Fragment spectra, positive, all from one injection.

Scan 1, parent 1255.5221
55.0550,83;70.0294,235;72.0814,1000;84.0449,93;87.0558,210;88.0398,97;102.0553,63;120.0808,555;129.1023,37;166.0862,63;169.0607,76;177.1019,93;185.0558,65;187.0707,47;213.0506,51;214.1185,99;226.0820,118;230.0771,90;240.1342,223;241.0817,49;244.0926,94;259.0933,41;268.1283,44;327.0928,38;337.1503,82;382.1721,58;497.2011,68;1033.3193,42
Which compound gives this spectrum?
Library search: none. No formula scored well. Small ions: 169.0607 C7H9N2O3+, 120.0808 C8H10N+, 102.0553 C4H8NO2+, 88.0398 C3H6NO2+, 87.0558 C3H7N2O+. Retention time: 3.1 min.

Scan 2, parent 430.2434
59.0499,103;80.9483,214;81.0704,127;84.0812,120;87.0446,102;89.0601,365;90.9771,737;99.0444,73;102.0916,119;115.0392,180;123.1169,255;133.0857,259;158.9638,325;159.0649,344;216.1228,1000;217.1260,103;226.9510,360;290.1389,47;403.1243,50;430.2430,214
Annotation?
[M+H]+ of C21H35NO8; best candidate, uncertain: COC(=O)CCC(=O)OCCN1C(C)(C)CC(OC(=O)CCC(=O)OC)CC1(C)C. (p = 0.65). Retention time: 2.9 min.
Chance of each structure for C21H35NO8 [M+H]+: COC(=O)CCC(=O)OCCN1C(C)(C)CC(OC(=O)CCC(=O)OC)CC1(C)C, p=65%; none of these, p=35%
Fragment ions: 59.0499 = C3H7O+; 81.0704 = C6H9+; 84.0812 = C5H10N+; 87.0446 = C4H7O2+; 89.0601 = C4H9O2+; 99.0444 = C5H7O2+; 102.0916 = C5H12NO+; 115.0392 = C5H7O3+; 123.1169 = C9H15+; 133.0857 = C6H13O3+; 159.0649 = C7H11O4+; 216.1228 = C10H18NO4+; 430.2430 = precursor

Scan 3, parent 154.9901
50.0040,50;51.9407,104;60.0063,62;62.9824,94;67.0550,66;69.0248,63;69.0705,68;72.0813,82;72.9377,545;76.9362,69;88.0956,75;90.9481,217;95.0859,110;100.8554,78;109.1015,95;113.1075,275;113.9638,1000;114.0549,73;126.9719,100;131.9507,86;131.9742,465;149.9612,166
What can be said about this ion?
Likely inorganic or metal-containing ion. (p = 0.80). Retention time: 3.1 min.

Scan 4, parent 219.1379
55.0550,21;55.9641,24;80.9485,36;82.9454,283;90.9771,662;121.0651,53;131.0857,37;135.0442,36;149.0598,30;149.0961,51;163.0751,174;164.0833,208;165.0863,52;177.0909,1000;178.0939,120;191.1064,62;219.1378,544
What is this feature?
Ion C14H19O2+, likely [M+H]+ of C14H18O2; structure open. (p = 0.74). Retention time: 3.0 min.
Chance of each structure for C14H18O2 [M+H]+: 2,2,7,7-tetramethyl-3,6-dihydrofuro[3,2-g][1]benzofuran, CC1(C)Cc2ccc3c(c2O1)OC(C)(C)C3, p=37%; 2,2-dimethyl-7-(2-methylprop-2-enoxy)-3H-1-benzofuran, C=C(C)COc1cccc2c1OC(C)(C)C2, p=16%; 3,8-dimethyl-2,3,4,7,8,9-hexahydropyrano[2,3-g]chromene, CC1COc2cc3c(cc2C1)OCC(C)C3, p=6%; none of these, p=41%
Fragment ions: 121.0651 = C8H9O+; 149.0961 = C10H13O+; 163.0751 = C10H11O2+; 164.0833 = C10H12O2+•; 177.0909 = C11H13O2+; 191.1064 = C12H15O2+; 219.1378 = precursor

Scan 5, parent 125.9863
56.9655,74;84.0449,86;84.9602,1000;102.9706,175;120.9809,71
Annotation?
Reads as calcium adduct ion (CaC3H4NO2+). (p = 0.65). Retention time: 3.1 min.

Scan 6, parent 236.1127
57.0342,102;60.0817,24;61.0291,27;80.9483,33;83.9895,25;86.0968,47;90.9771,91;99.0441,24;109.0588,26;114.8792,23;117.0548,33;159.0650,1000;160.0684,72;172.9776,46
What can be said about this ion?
[M+NH4]+ of C9H14O6, probably triacetin, CC(=O)OCC(COC(C)=O)OC(C)=O. (p = 0.89). Retention time: 2.8 min.
Chance of each structure for C9H14O6 [M+NH4]+: triacetin, CC(=O)OCC(COC(C)=O)OC(C)=O, p=89%; none of these, p=11%
Fragment ions: 57.0342 = C3H5O+; 159.0650 = C7H11O4+

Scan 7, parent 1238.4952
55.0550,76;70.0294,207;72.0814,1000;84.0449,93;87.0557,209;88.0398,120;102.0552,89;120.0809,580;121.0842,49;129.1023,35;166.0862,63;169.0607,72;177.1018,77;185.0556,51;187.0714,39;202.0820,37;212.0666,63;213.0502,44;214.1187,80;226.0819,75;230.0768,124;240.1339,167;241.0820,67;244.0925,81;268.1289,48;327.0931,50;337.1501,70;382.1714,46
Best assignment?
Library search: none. No formula scored well. Small ions: 169.0607 C7H9N2O3+, 120.0809 C8H10N+, 102.0552 C4H8NO2+, 88.0398 C3H6NO2+, 87.0557 C3H7N2O+, 84.0449 C4H6NO+. Retention time: 3.1 min.

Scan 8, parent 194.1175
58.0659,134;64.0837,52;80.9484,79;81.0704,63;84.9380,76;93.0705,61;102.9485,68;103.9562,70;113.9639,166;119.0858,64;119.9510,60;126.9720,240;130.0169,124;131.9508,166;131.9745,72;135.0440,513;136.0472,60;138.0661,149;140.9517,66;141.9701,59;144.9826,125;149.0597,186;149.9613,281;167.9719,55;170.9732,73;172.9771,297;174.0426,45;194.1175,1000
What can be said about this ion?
The ion is C11H16NO2+. A better scan would help confirm this. Retention time: 3.0 min.

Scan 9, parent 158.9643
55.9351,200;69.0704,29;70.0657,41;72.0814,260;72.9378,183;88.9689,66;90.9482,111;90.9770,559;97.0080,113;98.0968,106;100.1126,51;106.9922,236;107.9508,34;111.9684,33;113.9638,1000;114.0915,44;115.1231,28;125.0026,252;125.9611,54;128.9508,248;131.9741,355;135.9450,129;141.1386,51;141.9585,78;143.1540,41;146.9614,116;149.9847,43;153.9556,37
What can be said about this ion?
Likely inorganic or metal-containing ion. (p = 0.80). Retention time: 3.2 min.

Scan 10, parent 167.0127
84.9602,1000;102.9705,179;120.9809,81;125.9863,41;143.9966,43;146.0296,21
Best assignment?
Likely inorganic or metal-containing ion. (p = 0.80). Retention time: 2.8 min.

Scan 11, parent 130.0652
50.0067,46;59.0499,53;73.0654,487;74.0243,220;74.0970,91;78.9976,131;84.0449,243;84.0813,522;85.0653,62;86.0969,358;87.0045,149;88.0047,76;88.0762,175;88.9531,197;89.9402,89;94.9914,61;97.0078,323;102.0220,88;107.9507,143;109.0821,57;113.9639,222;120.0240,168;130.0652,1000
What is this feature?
The ion is C9H8N+. May be an in-source fragment. Much of the strong signal is not assigned to this ion. Retention time: 3.1 min.

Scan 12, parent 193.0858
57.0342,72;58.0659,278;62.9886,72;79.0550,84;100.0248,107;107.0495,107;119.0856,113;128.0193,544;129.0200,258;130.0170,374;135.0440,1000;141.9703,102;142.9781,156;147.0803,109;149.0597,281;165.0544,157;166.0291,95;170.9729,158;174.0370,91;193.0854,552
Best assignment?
Best ion formula, uncertain: C11H13O3+. May be an in-source fragment. Retention time: 2.8 min.

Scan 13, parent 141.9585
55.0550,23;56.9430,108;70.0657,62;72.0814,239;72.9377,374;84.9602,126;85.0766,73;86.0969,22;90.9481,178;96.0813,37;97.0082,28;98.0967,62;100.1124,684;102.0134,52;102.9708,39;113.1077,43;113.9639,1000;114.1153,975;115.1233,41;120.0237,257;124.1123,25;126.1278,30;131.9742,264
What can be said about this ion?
Likely inorganic or metal-containing ion. (p = 0.80). Retention time: 2.8 min.

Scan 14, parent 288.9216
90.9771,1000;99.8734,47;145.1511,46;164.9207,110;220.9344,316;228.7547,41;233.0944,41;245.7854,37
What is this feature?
Likely inorganic or metal-containing ion. (p = 0.80). Retention time: 2.9 min.

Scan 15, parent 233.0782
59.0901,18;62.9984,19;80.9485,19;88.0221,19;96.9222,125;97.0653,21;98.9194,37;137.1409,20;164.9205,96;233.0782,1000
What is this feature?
The ion is C11H14NaO4+. This ion alone may not settle the call. Retention time: 3.2 min.

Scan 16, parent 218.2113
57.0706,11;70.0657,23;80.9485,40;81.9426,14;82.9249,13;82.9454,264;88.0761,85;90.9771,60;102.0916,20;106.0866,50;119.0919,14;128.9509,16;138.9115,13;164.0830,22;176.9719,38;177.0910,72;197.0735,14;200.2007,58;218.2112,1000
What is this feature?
The ion is C12H28NO2+. Retention time: 3.1 min.

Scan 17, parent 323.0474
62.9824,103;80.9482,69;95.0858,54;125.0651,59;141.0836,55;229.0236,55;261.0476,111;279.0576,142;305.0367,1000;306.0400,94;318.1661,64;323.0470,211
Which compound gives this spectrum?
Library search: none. Candidate ion formulas, none certain: C15H13FO5P+ 0.13; C9H15N4O5S2+ 0.09. Precursor loses H2O to 305.0367, CO2 to 279.0576. Small ions: 95.0858 C7H11+. Retention time: 2.9 min.

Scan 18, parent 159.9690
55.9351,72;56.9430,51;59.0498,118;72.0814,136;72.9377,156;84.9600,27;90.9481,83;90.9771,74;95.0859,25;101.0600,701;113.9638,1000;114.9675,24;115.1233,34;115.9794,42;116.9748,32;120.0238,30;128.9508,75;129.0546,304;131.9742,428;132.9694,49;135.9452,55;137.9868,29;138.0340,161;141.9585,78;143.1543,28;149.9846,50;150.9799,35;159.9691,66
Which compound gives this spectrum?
Likely inorganic or metal-containing ion. (p = 0.80). Retention time: 2.8 min.

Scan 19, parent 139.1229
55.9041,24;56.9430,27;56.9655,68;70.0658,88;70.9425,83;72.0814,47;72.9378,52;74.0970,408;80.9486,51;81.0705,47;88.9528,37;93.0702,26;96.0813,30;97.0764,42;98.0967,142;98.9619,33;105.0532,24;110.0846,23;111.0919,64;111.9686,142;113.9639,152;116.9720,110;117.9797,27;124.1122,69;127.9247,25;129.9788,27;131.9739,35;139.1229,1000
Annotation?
Best ion formula, uncertain: C8H15N2+. This spectrum alone may not be enough to confirm it. (p = 0.73). Retention time: 3.1 min.
Fragment ions: 70.0658 = C4H8N+; 72.0814 = C4H10N+; 74.0970 = C4H12N+; 81.0705 = C6H9+; 93.0702 = C7H9+; 96.0813 = C6H10N+; 97.0764 = C5H9N2+; 98.0967 = C6H12N+; 111.0919 = C6H11N2+; 139.1229 = precursor

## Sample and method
Species: Homo sapiens
Mass spectrometer: Q Exactive
Study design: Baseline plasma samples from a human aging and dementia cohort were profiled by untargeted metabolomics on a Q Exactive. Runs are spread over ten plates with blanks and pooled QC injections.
Material: blood plasma
Title: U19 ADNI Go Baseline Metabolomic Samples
